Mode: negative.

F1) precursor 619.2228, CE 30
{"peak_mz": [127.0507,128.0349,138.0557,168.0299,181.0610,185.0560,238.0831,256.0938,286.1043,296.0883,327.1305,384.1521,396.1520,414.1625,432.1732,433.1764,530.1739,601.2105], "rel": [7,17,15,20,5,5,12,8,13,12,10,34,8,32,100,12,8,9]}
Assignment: Small ions: 138.0557 C7H8NO2-, 128.0349 C5H6NO3-, 127.0507 C5H7N2O2-.

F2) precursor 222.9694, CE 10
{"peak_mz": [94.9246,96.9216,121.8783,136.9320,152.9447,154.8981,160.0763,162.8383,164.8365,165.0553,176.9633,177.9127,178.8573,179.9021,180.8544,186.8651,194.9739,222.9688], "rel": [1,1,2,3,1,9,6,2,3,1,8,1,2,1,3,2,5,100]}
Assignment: Likely inorganic or metal-containing ion. Confidence 0.80.

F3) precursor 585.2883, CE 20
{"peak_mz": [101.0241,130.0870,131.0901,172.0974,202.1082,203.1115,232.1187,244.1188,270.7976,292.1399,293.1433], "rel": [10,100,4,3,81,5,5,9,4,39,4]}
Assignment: Ion formula probably C24H45N2O14-. A better scan would help confirm this. Confidence 0.85.
Fragment ions: 101.0241 C4H5O3-; 130.0870 C6H12NO2-; 202.1082 C9H16NO4-; 232.1187 C10H18NO5-; 244.1188 C11H18NO5-; 292.1399 C12H22NO7-

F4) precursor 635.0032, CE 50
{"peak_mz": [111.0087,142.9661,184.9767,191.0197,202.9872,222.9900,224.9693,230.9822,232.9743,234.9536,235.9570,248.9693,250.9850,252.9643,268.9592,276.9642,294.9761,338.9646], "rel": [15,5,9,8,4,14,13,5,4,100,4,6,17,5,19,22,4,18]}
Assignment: Likely inorganic or metal-containing ion. Confidence 0.65.

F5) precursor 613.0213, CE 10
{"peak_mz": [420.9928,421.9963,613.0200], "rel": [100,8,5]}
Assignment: Likely inorganic or metal-containing ion. A better scan would help confirm this. Confidence 0.78.

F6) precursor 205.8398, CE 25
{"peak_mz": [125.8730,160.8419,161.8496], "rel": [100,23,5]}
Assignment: Likely inorganic or metal-containing ion. Confidence 0.80.

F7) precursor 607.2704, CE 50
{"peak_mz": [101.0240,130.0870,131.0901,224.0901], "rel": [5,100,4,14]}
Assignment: Ion formula probably C24H44N2NaO14-. Another ion of the same compound would help confirm this. Confidence 0.83.
Fragment ions: 101.0240 C4H5O3-; 130.0870 C6H12NO2-; 224.0901 C9H15NNaO4-

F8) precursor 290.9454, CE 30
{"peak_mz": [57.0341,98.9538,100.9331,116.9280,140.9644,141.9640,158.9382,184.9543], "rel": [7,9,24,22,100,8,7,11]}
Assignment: Likely inorganic or metal-containing ion. Confidence 0.80.

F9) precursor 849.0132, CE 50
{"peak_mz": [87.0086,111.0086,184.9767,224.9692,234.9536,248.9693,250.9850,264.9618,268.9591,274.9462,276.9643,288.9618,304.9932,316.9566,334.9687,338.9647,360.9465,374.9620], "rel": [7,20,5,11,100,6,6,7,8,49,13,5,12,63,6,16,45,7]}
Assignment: Small ions: 111.0086 C5H3O3-, 87.0086 C3H3O3-.

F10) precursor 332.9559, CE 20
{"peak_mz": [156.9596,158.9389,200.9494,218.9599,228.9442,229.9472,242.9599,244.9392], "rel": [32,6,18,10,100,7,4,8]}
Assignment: Likely inorganic or metal-containing ion. Confidence 0.65.

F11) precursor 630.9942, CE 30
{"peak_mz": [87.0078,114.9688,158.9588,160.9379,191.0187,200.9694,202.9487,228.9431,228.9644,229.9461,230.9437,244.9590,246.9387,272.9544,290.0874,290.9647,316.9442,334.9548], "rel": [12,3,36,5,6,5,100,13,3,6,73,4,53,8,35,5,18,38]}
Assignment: Likely inorganic or metal-containing ion. Confidence 0.80.

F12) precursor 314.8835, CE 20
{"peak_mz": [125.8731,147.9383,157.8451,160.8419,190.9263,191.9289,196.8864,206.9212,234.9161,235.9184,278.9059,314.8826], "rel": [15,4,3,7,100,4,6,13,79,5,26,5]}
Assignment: Likely inorganic or metal-containing ion. Confidence 0.80.

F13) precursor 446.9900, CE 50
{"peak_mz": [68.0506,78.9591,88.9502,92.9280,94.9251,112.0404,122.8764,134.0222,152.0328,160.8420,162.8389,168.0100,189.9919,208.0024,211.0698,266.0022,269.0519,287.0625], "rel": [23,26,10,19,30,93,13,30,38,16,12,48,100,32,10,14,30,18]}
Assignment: Small ions: 112.0404 C5H6NO2-, 68.0506 C4H6N-.

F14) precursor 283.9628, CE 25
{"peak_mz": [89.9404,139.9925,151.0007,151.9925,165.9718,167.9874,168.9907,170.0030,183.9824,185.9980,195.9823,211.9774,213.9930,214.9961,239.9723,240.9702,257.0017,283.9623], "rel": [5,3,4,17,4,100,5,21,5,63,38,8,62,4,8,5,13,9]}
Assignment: Probably not a sample metabolite as such: iron adduct ion, FeC9H8O7-. Confidence 0.65.

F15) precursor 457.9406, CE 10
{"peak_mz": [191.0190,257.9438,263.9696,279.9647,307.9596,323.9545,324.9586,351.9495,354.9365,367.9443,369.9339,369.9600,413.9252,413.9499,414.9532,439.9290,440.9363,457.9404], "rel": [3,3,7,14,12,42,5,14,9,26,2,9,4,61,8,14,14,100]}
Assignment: Ion formula probably C16H10Cl3F3NO3S-. Confidence 0.53.
Fragment ions: 191.0190 C7H8FO3S-; 263.9696 C9H5ClF2NO2S-; 279.9647 C9H5ClF2NO3S-; 323.9545 C15H6Cl3FN-; 351.9495 C16H6Cl3FNO-; 354.9365 C16H4Cl2F3S-; 367.9443 C16H6Cl3FNO2-; 369.9600 C16H8Cl3FNO2-; 413.9499 C15H10Cl3F3NOS-; 439.9290 C16H8Cl3F3NO2S-; 440.9363 C16H9Cl3F3NO2S-•; 457.9404 C16H10Cl3F3NO3S- precursor

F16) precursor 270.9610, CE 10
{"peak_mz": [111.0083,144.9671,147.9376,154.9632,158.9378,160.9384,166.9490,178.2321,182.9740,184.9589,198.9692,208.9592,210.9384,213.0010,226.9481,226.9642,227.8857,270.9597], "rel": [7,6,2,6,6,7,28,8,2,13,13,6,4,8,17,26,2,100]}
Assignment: Likely inorganic or metal-containing ion. Confidence 0.65.

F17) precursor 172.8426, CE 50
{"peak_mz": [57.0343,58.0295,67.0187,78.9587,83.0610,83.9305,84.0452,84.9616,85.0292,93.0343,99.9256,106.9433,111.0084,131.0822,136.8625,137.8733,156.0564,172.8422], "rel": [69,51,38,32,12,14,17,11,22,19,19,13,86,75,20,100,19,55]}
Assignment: Likely inorganic or metal-containing ion. Confidence 0.80.

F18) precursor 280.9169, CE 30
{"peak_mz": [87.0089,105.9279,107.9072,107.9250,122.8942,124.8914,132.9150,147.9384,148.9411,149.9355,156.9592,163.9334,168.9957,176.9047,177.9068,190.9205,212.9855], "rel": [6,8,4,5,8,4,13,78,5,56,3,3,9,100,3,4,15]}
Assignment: Likely inorganic or metal-containing ion. Confidence 0.65.

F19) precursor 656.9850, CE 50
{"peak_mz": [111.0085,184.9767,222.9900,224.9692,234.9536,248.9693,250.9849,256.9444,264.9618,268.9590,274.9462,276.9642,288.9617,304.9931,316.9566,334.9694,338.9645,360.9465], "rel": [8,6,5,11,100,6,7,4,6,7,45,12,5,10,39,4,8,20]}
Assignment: Likely inorganic or metal-containing ion. Confidence 0.65.

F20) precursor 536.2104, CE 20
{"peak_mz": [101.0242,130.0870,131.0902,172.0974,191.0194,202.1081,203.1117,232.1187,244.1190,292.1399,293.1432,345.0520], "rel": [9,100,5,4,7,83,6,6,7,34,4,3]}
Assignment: Small ions: 130.0870 C6H12NO2-, 101.0242 C4H5O3-. Ranked ion formulas (unconfirmed): C22H38N3O8S2-, score 0.23.

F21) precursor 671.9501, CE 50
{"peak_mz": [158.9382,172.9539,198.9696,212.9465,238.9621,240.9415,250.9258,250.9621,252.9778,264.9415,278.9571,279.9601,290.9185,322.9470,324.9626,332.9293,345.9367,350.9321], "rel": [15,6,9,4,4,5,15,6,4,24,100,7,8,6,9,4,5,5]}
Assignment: Likely inorganic or metal-containing ion. Confidence 0.65.

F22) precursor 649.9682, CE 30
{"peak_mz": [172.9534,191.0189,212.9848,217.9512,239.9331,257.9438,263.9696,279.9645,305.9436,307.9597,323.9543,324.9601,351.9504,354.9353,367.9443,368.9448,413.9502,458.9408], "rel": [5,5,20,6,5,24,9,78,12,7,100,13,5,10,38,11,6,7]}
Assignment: Likely inorganic or metal-containing ion. Confidence 0.80.

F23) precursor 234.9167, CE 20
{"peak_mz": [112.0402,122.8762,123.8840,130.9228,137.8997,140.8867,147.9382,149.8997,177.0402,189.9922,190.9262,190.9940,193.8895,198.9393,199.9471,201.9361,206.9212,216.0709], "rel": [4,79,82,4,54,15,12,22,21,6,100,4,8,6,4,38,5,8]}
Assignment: Likely inorganic or metal-containing ion. Confidence 0.80.

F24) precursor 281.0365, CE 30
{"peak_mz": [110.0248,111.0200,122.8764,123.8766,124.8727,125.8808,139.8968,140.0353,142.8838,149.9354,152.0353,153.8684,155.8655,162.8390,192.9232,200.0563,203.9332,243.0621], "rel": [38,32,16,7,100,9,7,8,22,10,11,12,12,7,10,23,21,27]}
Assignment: Small ions: 140.0353 C6H6NO3-, 111.0200 C4H3N2O2-, 110.0248 C5H4NO2-.

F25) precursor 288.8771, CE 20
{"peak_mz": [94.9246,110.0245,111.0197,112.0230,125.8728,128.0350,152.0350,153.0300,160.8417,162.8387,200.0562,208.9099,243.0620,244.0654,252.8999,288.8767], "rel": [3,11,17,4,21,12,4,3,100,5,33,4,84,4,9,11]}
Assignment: Likely inorganic or metal-containing ion. A better scan would help confirm this. Confidence 0.78.

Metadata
Study organism: Homo sapiens
Dataset: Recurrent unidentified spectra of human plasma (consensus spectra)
